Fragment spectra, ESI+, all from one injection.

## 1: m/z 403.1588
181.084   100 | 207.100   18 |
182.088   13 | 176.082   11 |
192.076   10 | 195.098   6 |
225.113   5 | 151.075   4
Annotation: Best ion formula, uncertain: C18H27O10+. This scan alone may not settle the call. (p = 0.81). Observed at 1.7 min.
Peak formulas, by exact mass: m/z 151.075 C9H11O2+; m/z 181.084 C10H13O3+; m/z 195.098 C11H15O3+; m/z 207.100 C12H15O3+

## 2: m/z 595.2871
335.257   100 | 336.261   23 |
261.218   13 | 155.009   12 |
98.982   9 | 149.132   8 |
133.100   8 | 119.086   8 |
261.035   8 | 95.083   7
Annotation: Probably LPI 18:3, C27H47O12P, as [M+H]+. (p = 0.76). Observed at 6.3 min.
Peak formulas, by exact mass: m/z 95.083 C7H11+; m/z 98.982 H4O4P+; m/z 133.100 C10H13+; m/z 149.132 C11H17+; m/z 155.009 C3H8O5P+; m/z 261.218 C18H29O+; m/z 335.257 C21H35O3+

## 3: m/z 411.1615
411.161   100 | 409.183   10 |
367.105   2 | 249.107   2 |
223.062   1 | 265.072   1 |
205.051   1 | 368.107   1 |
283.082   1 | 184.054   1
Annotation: Best ion formula, uncertain: C18H28NaO9+. This scan alone may not settle the call. Observed at 3.2 min.

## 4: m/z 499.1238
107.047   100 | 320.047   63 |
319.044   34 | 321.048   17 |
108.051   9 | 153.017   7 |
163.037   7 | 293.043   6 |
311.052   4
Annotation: C20H28NaO11S+; most likely C20H28O11S as [M+Na]+. No structure assigned. This scan alone may not settle the call. (p = 0.72). Observed at 3.5 min.
Chance of each structure for C20H28O11S [M+Na]+: COc1cc(C=CCSCC(OC2OC(CO)C(O)C(O)C2O)C(=O)O)cc(OC)c1O (in silico), p=0.10; not listed, p=0.90
Peak formulas, by exact mass: m/z 153.017 C7H5O4+; m/z 163.037 C9H7O3+

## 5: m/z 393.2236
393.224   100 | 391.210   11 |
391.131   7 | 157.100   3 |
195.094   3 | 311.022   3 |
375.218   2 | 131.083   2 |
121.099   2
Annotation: Best ion formula, uncertain: C20H34NaO6+. This scan alone may not settle the call. Observed at 4.8 min.

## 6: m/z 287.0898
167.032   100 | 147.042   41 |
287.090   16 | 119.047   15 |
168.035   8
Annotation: Best ion formula, uncertain: C14H16NaO5+. This scan alone may not settle the call. (p = 0.70). Observed at 5.7 min.
Peak formulas, by exact mass: m/z 119.047 C8H7O+; m/z 147.042 C9H7O2+; m/z 167.032 C8H7O4+

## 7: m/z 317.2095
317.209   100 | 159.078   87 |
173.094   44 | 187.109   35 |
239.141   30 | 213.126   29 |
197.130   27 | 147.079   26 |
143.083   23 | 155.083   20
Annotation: C20H29O3+; most likely C20H28O3 as [M+H]+. No structure assigned. (p = 0.85). Observed at 5.6 min.
Chance of each structure for C20H28O3 [M+H]+: CC(C)c1ccc2c(c1)C(=O)CC1C2(C)CCC(O)C1(C)CO, p=0.10; CC(C)c1ccc2c(c1)C(O)CC1C(C)(CO)CC(=O)CC21C, p=0.08; Dalterpenoid A, CC(C)c1ccc2c(c1)C(=O)CC1C2(C)CC(O)C(O)C1(C)C, p=0.07; not listed, p=0.75
Peak formulas, by exact mass: m/z 143.083 C11H11+; m/z 147.079 C10H11O+; m/z 155.083 C12H11+; m/z 159.078 C11H11O+; m/z 173.094 C12H13O+; m/z 187.109 C13H15O+; m/z 197.130 C15H17+; m/z 213.126 C15H17O+; m/z 239.141 C17H19O+ (loss of C3H10O2); m/z 317.209 C20H29O3+ (precursor)

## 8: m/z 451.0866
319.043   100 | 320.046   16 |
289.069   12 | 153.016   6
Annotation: [M+H]+ of C20H18O12; a weak lead is Myricetin-3-O-xyloside, O=c1c(OC2OCC(O)C(O)C2O)c(-c2cc(O)c(O)c(O)c2)oc2cc(O)cc(O)c12 or something close to it. (p = 0.64). Observed at 3.7 min.
Peak formulas, by exact mass: m/z 153.016 C7H5O4+; m/z 289.069 C15H13O6+; m/z 319.043 C15H11O8+

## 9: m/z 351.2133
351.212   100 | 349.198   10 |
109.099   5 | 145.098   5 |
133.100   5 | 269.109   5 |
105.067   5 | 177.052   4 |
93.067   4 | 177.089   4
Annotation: Best ion formula, uncertain: C20H31O5+. (p = 0.71). Observed at 5.0 min.
Peak formulas, by exact mass: m/z 93.067 C7H9+; m/z 109.099 C8H13+; m/z 133.100 C10H13+; m/z 145.098 C11H13+; m/z 177.052 C10H9O3+; m/z 177.089 C11H13O2+; m/z 351.212 C20H31O5+ (precursor)

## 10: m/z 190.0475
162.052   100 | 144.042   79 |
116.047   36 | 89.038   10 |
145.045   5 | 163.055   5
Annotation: Likely Kynurenic acid, O=C(O)c1cc(=O)c2ccccc2[nH]1 (C10H7NO3, [M+H]+). (p = 0.79). Observed at 1.4 min.
Chance of each structure for C10H7NO3 [M+H]+: Kynurenic acid, O=C(O)c1cc(=O)c2ccccc2[nH]1, p=0.79; 8-hydroxy-2-quinolinecarboxylic acid, O=C(O)c1ccc2cccc(O)c2n1, p=0.05; not listed, p=0.16
Peak formulas, by exact mass: m/z 89.038 C7H5+; m/z 116.047 C8H6N+ (loss of C2H2O3); m/z 144.042 C9H6NO+ (loss of CH2O2); m/z 162.052 C9H8NO2+ (loss of CO)

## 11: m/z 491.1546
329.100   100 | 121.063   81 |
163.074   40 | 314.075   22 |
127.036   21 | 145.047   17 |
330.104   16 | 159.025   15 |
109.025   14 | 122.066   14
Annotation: C24H27O11+; most likely C24H26O11 as [M+H]+. No structure assigned. (p = 0.73). Observed at 5.0 min.
Chance of each structure for C24H26O11 [M+H]+: Cladrastin 7-O-glucoside, COc1ccc(-c2coc3cc(OC4OC(CO)C(O)C(O)C4O)c(OC)cc3c2=O)cc1OC, p=0.08; Lethedoside a, COc1cc(OC2OC(CO)C(O)C(O)C2O)c2c(=O)cc(-c3ccc(OC)c(OC)c3)oc2c1, p=0.05; COc1cc2oc(-c3ccc(C)cc3)c(OC3OC(CO)C(O)C(O)C3O)c(=O)c2c(O)c1OC, p=0.04; not listed, p=0.83
Peak formulas, by exact mass: m/z 121.063 C8H9O+; m/z 127.036 C6H7O3+; m/z 145.047 C6H9O4+; m/z 163.074 C10H11O2+; m/z 329.100 C18H17O6+

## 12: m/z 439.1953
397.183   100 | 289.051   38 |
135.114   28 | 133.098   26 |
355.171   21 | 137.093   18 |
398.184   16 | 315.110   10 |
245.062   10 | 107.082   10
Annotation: Ion formula C22H31O9+; adduct and structure open. This scan alone may not settle the call. (p = 0.92). Observed at 4.3 min.
Peak formulas, by exact mass: m/z 133.098 C10H13+; m/z 135.114 C10H15+; m/z 137.093 C9H13O+; m/z 245.062 C10H13O7+; m/z 289.051 C11H13O9+; m/z 355.171 C18H27O7+ (loss of C4H4O2); m/z 397.183 C20H29O8+ (loss of C2H2O)

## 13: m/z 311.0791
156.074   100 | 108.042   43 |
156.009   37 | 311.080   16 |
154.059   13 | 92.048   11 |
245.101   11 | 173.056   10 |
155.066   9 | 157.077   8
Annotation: Likely Sulfadimethoxine, COc1cc(NS(=O)(=O)c2ccc(N)cc2)nc(OC)n1 (C12H14N4O4S, [M+H]+). (p = 0.79). Observed at 4.4 min.
Chance of each structure for C12H14N4O4S [M+H]+: Sulfadimethoxine, COc1cc(NS(=O)(=O)c2ccc(N)cc2)nc(OC)n1, p=0.79; sulphamoprine, COc1cc(OC)nc(NS(=O)(=O)c2ccc(N)cc2)n1, p=0.09; Sulfadoxine, COc1ncnc(NS(=O)(=O)c2ccc(N)cc2)c1OC, p=0.05; not listed, p=0.07
Peak formulas, by exact mass: m/z 92.048 C6H6N+ (piece *c1ccc(N)cc1); m/z 108.042 C6H6NO+; m/z 154.059 C6H8N3O2+ (piece *Nc1cc(OC)nc(OC)n1); m/z 156.009 C6H6NO2S+ (piece *S(=O)(=O)c1ccc(N)cc1); m/z 156.074 C6H10N3O2+ (piece *Nc1cc(OC)nc(OC)n1); m/z 245.101 C12H13N4O2+ (loss of H2O2S); m/z 311.080 C12H15N4O4S+ (precursor)

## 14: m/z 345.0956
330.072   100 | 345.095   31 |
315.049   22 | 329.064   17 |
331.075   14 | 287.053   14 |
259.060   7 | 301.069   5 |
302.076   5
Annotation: [M+H]+ of C18H16O7; best candidate, uncertain: Pachypodol, COc1cc(O)c2c(=O)c(OC)c(-c3ccc(O)c(OC)c3)oc2c1. (p = 0.50). Observed at 6.1 min.
Chance of each structure for C18H16O7 [M+H]+: Pachypodol, COc1cc(O)c2c(=O)c(OC)c(-c3ccc(O)c(OC)c3)oc2c1, p=0.50; Ayanin, COc1cc(O)c2c(=O)c(OC)c(-c3ccc(OC)c(O)c3)oc2c1, p=0.11; not listed, p=0.39
Peak formulas, by exact mass: m/z 259.060 C14H11O5+ (loss of C4H6O2); m/z 287.053 C15H11O6+ (loss of C3H6O); m/z 301.069 C16H13O6+ (loss of C2H4O); m/z 315.049 C16H11O7+ (loss of C2H6); m/z 329.064 C17H13O7+ (loss of CH4); m/z 345.095 C18H17O7+ (precursor)

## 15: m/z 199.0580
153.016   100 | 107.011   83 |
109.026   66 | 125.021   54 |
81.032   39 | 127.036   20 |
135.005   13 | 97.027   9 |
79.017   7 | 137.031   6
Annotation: Likely Ethyl gallate, CCOC(=O)c1cc(O)c(O)c(O)c1 (C9H10O5, [M+H]+). (p = 0.90). Observed at 3.2 min.
Chance of each structure for C9H10O5 [M+H]+: Ethyl gallate, CCOC(=O)c1cc(O)c(O)c(O)c1, p=0.90; not listed, p=0.10
Peak formulas, by exact mass: m/z 79.017 C5H3O+; m/z 81.032 C5H5O+; m/z 97.027 C5H5O2+; m/z 109.026 C6H5O2+ (loss of C3H6O3); m/z 125.021 C6H5O3+ (piece *c1cc(O)c(O)c(O)c1); m/z 127.036 C6H7O3+ (piece *c1cc(O)c(O)c(O)c1); m/z 153.016 C7H5O4+ (loss of C2H6O)

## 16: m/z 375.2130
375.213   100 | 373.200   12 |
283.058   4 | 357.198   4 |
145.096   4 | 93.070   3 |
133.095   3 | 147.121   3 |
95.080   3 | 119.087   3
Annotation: C20H32NaO5+; most likely C20H32O5 as [M+Na]+. No structure assigned. Observed at 5.4 min.

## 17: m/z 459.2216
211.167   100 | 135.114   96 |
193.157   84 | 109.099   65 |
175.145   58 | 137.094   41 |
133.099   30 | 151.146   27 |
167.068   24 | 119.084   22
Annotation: [M+H]+ of C22H34O10; a weak lead is CC1=CC(=O)CC(C)(C)C1CCC(C)OC1OC(COC(=O)CC(=O)O)C(O)C(O)C1O or something close to it. (p = 0.67). Observed at 4.4 min.
Chance of each structure for C22H34O10 [M+H]+: CC1=CC(=O)CC(C)(C)C1CCC(C)OC1OC(COC(=O)CC(=O)O)C(O)C(O)C1O, p=0.67; not listed, p=0.33
Peak formulas, by exact mass: m/z 109.099 C8H13+; m/z 119.084 C9H11+; m/z 133.099 C10H13+; m/z 135.114 C10H15+; m/z 137.094 C9H13O+; m/z 151.146 C11H19+; m/z 167.068 C9H11O3+; m/z 175.145 C13H19+; m/z 193.157 C13H21O+; m/z 211.167 C13H23O2+

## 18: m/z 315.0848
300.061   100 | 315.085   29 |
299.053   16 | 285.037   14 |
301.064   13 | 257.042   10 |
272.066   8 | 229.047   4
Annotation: [M+H]+ of C17H14O6; probably Jaranol, COc1cc(O)c2c(=O)c(OC)c(-c3ccc(O)cc3)oc2c1 or a near isomer. Likely class: Flavonoids. (p = 0.83). Observed at 6.0 min.
Chance of each structure for C17H14O6 [M+H]+: Jaranol, COc1cc(O)c2c(=O)c(OC)c(-c3ccc(O)cc3)oc2c1, p=0.19; 7,4'-Dihydroxy-3,6-dimethoxyflavone, COc1cc2c(=O)c(OC)c(-c3ccc(O)cc3)oc2cc1O, p=0.04; Ermanin, COc1ccc(-c2oc3cc(O)cc(O)c3c(=O)c2OC)cc1, p=0.04; COc1cc2oc(-c3ccc(O)cc3)c(OC)c(=O)c2cc1O (in silico), p=0.04; not listed, p=0.69
Peak formulas, by exact mass: m/z 229.047 C13H9O4+ (loss of C4H6O2); m/z 257.042 C14H9O5+ (loss of C3H6O); m/z 285.037 C15H9O6+ (loss of C2H6); m/z 299.053 C16H11O6+ (loss of CH4); m/z 315.085 C17H15O6+ (precursor)

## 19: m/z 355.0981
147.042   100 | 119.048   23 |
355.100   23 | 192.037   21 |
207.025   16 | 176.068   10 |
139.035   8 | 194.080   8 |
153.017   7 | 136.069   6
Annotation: C16H19O9+; most likely C16H18O9 as [M+H]+. No structure assigned. (p = 0.79). Observed at 0.7 min.
Peak formulas, by exact mass: m/z 119.048 C8H7O+; m/z 147.042 C9H7O2+; m/z 153.017 C7H5O4+; m/z 207.025 C10H7O5+; m/z 355.100 C16H19O9+ (precursor)

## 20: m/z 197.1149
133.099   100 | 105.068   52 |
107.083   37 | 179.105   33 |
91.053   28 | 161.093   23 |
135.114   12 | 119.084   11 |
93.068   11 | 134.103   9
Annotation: Likely Loliolide, CC1(C)CC(O)CC2(C)OC(=O)C=C12 (C11H16O3, [M+H]+). (p = 0.88). Observed at 3.7 min.
Chance of each structure for C11H16O3 [M+H]+: Loliolide, CC1(C)CC(O)CC2(C)OC(=O)C=C12, p=0.88; not listed, p=0.12
Peak formulas, by exact mass: m/z 91.053 C7H7+; m/z 93.068 C7H9+; m/z 105.068 C8H9+ (loss of C3H8O3); m/z 107.083 C8H11+ (loss of C3H6O3); m/z 119.084 C9H11+ (loss of C2H6O3); m/z 133.099 C10H13+ (loss of CH2O2 + H2O); m/z 161.093 C11H13O+ (loss of 2 H2O); m/z 179.105 C11H15O2+ (loss of H2O)

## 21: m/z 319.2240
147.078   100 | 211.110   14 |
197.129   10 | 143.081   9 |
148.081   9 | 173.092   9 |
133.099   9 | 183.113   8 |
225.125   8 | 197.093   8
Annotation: Best ion formula, uncertain: C20H31O3+. (p = 0.58). Observed at 4.5 min.
Peak formulas, by exact mass: m/z 133.099 C10H13+; m/z 147.078 C10H11O+

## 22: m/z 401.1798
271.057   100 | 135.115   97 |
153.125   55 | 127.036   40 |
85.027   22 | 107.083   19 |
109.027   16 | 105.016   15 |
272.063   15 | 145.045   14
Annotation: Ion formula C19H29O9+; adduct and structure open. This scan alone may not settle the call. (p = 0.95). Observed at 4.4 min.
Peak formulas, by exact mass: m/z 85.027 C4H5O2+; m/z 105.016 C3H5O4+; m/z 107.083 C8H11+; m/z 109.027 C6H5O2+; m/z 135.115 C10H15+; m/z 153.125 C10H17O+

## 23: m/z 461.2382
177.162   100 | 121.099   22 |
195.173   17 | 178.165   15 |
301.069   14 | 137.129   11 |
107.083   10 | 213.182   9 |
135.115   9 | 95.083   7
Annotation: C22H37O10+; most likely C22H36O10 as [M+H]+. No structure assigned. (p = 0.73). Observed at 4.2 min.
Peak formulas, by exact mass: m/z 95.083 C7H11+; m/z 107.083 C8H11+; m/z 121.099 C9H13+; m/z 135.115 C10H15+; m/z 177.162 C13H21+; m/z 195.173 C13H23O+; m/z 213.182 C13H25O2+

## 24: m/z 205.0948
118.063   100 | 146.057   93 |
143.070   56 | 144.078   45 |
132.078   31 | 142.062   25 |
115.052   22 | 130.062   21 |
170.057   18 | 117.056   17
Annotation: Likely Tryptophan, NC(Cc1c[nH]c2ccccc12)C(=O)O (C11H12N2O2, [M+H]+). (p = 0.72). Observed at 1.0 min.
Chance of each structure for C11H12N2O2 [M+H]+: Tryptophan, NC(Cc1c[nH]c2ccccc12)C(=O)O, p=0.72; not listed, p=0.28
Peak formulas, by exact mass: m/z 115.052 C9H7+ (loss of C2H6N2O2); m/z 118.063 C8H8N+ (piece *c1c[nH]c2ccccc12); m/z 130.062 C9H8N+ indolylmethyl (quinolinium); m/z 132.078 C9H10N+ (piece *Cc1c[nH]c2ccccc12); m/z 142.062 C10H8N+ (loss of CH5NO2); m/z 144.078 C10H10N+ (loss of CH3NO2); m/z 146.057 C9H8NO+ (loss of C2H5NO); m/z 170.057 C11H8NO+ (loss of H2O + NH3)

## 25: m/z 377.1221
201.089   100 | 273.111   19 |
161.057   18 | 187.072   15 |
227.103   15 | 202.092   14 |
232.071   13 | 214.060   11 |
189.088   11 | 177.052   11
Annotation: C19H21O8+; most likely C19H20O8 as [M+H]+. No structure assigned. (p = 0.77). Observed at 4.5 min.
Peak formulas, by exact mass: m/z 161.057 C10H9O2+; m/z 177.052 C10H9O3+; m/z 187.072 C12H11O2+; m/z 189.088 C12H13O2+; m/z 201.089 C13H13O2+; m/z 227.103 C15H15O2+; m/z 273.111 C16H17O4+

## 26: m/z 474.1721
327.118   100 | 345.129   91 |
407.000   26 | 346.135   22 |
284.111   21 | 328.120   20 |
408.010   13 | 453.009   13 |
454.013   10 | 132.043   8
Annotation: [M+H]+ of C20H23N7O7; a weak lead is Folinic acid, Nc1nc(=O)c2c([nH]1)NCC(CNc1ccc(C(=O)NC(CCC(=O)O)C(=O)O)cc1)N2C=O or something close to it. (p = 0.51). Observed at 1.0 min.
Chance of each structure for C20H23N7O7 [M+H]+: Folinic acid, Nc1nc(=O)c2c([nH]1)NCC(CNc1ccc(C(=O)NC(CCC(=O)O)C(=O)O)cc1)N2C=O, p=0.39; 10-Formyltetrahydrofolate, Nc1nc2c(c(=O)[nH]1)NC(CN(C=O)c1ccc(C(=O)NC(CCC(=O)O)C(=O)O)cc1)CN2, p=0.10; CN1C(=O)c2nc(N)nc(=O)n2CC1CNc1ccc(C(=O)NC(CCC(=O)O)C(=O)O)cc1, p=0.06; Nc1nc(O)c2c(n1)NC(CNc1ccc(C(=O)NC(CCC(=O)O)C(=O)O)cc1)CN2C=O, p=0.04; not listed, p=0.41
Peak formulas, by exact mass: m/z 132.043 C8H6NO+

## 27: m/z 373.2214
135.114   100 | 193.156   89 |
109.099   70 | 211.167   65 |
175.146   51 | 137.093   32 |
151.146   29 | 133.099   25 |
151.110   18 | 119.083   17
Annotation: C19H33O7+; most likely C19H32O7 as [M+H]+. No structure assigned. Likely class: Fatty Acyls. (p = 0.98). Observed at 4.1 min.
Chance of each structure for C19H32O7 [M+H]+: CC1=CC(=O)CC(C)(C)C1CCC(C)OC1OC(CO)C(O)C(O)C1O, p=0.12; not listed, p=0.88
Peak formulas, by exact mass: m/z 109.099 C8H13+; m/z 119.083 C9H11+; m/z 133.099 C10H13+; m/z 135.114 C10H15+; m/z 137.093 C9H13O+; m/z 151.110 C10H15O+; m/z 151.146 C11H19+; m/z 175.146 C13H19+; m/z 193.156 C13H21O+; m/z 211.167 C13H23O2+

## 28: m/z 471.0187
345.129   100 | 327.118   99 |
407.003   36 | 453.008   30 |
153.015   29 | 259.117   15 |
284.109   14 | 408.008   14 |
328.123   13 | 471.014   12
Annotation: Best ion formula, uncertain: C21H11O13+. This scan alone may not settle the call. Some main peaks are unassigned, so the spectrum may be mixed. Observed at 1.1 min.

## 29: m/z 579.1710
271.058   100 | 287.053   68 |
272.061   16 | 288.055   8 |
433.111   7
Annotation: [M+H]+ of C27H30O14; probably Kaempferitrin, CC1OC(Oc2cc(O)c3c(=O)c(OC4OC(C)C(O)C(O)C4O)c(-c4ccc(O)cc4)oc3c2)C(O)C(O)C1O or a near isomer. (p = 0.89). Observed at 4.0 min.
Chance of each structure for C27H30O14 [M+H]+: Kaempferitrin, CC1OC(Oc2cc(O)c3c(=O)c(OC4OC(C)C(O)C(O)C4O)c(-c4ccc(O)cc4)oc3c2)C(O)C(O)C1O, p=0.06; Isorhoifolin, CC1OC(OCC2OC(Oc3cc(O)c4c(=O)cc(-c5ccc(O)cc5)oc4c3)C(O)C(O)C2O)C(O)C(O)C1O, p=0.04; Rhoifolin, CC1OC(OC2C(Oc3cc(O)c4c(=O)cc(-c5ccc(O)cc5)oc4c3)OC(CO)C(O)C2O)C(O)C(O)C1O, p=0.04; not listed, p=0.86
Peak formulas, by exact mass: m/z 271.058 C15H11O5+; m/z 287.053 C15H11O6+; m/z 433.111 C21H21O10+

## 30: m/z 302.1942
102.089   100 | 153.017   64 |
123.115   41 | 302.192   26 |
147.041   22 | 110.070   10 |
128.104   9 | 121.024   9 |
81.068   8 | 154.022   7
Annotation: [M+H]+ of C15H27NO5; best candidate, uncertain: CC1(C)CC(OC(=O)CCC(=O)O)CC(C)(C)N1CCO. (p = 0.60). Observed at 0.9 min.
Chance of each structure for C15H27NO5 [M+H]+: CC1(C)CC(OC(=O)CCC(=O)O)CC(C)(C)N1CCO, p=0.60; CC1(C)CC(O)CC(C)(C)N1CCOC(=O)CCC(=O)O, p=0.05; CCON1C(C)(C)CC(OC(=O)CCC(=O)O)CC1(C)C, p=0.04; CC(O)N1C(C)(C)CC(OC(=O)CCC(=O)O)CC1(C)C, p=0.03; not listed, p=0.28
Peak formulas, by exact mass: m/z 81.068 C6H9+; m/z 102.089 C5H12NO+; m/z 123.115 C9H15+; m/z 128.104 C7H14NO+; m/z 147.041 C9H7O2+; m/z 153.017 C7H5O4+; m/z 302.192 C15H28NO5+ (precursor)

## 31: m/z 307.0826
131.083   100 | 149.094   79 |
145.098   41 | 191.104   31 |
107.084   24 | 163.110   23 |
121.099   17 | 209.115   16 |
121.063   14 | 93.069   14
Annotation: C12H19O7S+; most likely C12H18O7S as [M+H]+. No structure assigned. (p = 0.89). Observed at 2.6 min.
Chance of each structure for C12H18O7S [M+H]+: Sulfo jasmonate, O=C(O)CC1CCC(=O)C1CC=CCCOS(=O)(=O)O, p=0.30; CC(C=CCC1C(=O)CCC1CC(=O)O)OS(=O)(=O)O, p=0.13; not listed, p=0.57
Peak formulas, by exact mass: m/z 93.069 C7H9+; m/z 107.084 C8H11+; m/z 121.063 C8H9O+; m/z 121.099 C9H13+; m/z 131.083 C10H11+; m/z 149.094 C10H13O+; m/z 163.110 C11H15O+; m/z 209.115 C12H17O3+ (loss of H2O4S)

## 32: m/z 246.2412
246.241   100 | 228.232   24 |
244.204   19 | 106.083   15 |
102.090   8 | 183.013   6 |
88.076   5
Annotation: Ion formula C14H32NO2+; adduct and structure open. This scan alone may not settle the call. Observed at 5.1 min.

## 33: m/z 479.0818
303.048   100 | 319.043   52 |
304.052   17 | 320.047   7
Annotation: [M+H]+ of C21H18O13; a weak lead is Quercetin-3-O-glucuronide, O=C(O)C1OC(Oc2c(-c3ccc(O)c(O)c3)oc3cc(O)cc(O)c3c2=O)C(O)C(O)C1O or something close to it. Likely class: Flavonoids. (p = 0.54). Observed at 3.6 min.
Peak formulas, by exact mass: m/z 303.048 C15H11O7+; m/z 319.043 C15H11O8+

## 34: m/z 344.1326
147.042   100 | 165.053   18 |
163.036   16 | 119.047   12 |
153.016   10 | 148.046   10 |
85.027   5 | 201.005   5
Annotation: [M+NH4]+ of C15H18O8; a weak lead is Coumaroyl Hexoside, O=C(C=Cc1ccc(O)cc1)OC1OC(CO)C(O)C(O)C1O or something close to it. Likely class: Cinnamic acids and derivatives. (p = 0.55). Observed at 2.0 min.
Chance of each structure for C15H18O8 [M+NH4]+: Coumaroyl Hexoside, O=C(C=Cc1ccc(O)cc1)OC1OC(CO)C(O)C(O)C1O, p=0.55; O=C(C=Cc1ccccc1O)OC1OC(CO)C(O)C(O)C1O, p=0.05; O=C(C=Cc1ccc(O)cc1)OCC1OC(O)C(O)C(O)C1O, p=0.04; O=C(O)C=Cc1ccc(OC2OC(CO)C(O)C(O)C2O)cc1, p=0.04; not listed, p=0.32
Peak formulas, by exact mass: m/z 85.027 C4H5O2+; m/z 119.047 C8H7O+; m/z 147.042 C9H7O2+; m/z 153.016 C7H5O4+; m/z 163.036 C9H7O3+; m/z 165.053 C9H9O3+

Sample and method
Source given for the study: food metagenome
Instrument: maXis
This injection: method: dilution 1x; material: Mediterranean Oregano Leaves
Study: GFOP - subsets - Qemistree
Tags: food, global foodomics
